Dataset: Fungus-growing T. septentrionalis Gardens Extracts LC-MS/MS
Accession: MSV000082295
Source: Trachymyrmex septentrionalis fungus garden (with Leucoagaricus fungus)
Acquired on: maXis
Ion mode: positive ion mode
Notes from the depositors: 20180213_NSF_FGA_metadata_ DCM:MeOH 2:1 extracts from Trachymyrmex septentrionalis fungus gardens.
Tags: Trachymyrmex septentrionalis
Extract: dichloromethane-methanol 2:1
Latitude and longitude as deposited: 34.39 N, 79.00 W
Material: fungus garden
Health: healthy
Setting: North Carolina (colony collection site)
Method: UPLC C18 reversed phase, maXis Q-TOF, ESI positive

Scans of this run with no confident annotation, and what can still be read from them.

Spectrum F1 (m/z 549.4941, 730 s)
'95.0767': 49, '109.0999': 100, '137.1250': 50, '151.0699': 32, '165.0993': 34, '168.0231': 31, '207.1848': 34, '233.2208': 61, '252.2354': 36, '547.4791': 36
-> No annotation.

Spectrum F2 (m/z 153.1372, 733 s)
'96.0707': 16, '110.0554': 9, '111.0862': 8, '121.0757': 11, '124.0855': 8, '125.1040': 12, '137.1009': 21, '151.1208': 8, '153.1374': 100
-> The ion is C9H17N2+. A better scan would help confirm this.

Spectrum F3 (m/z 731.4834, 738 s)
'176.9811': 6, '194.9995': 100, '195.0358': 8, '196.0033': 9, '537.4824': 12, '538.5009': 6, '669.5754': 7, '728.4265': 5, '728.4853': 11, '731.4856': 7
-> Tentative composition C37H73NaO10P+.

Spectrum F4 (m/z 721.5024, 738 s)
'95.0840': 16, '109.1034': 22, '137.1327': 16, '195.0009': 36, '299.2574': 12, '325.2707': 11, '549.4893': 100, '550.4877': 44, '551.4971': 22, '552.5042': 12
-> C38H74O10P+; most likely C38H73O10P as [M+H]+. No structure assigned. Class: Glycerophospholipids.
Peak formulas, by exact mass: 137.1327 C10H17+ | 299.2574 C18H35O3+ | 549.4893 C35H65O4+
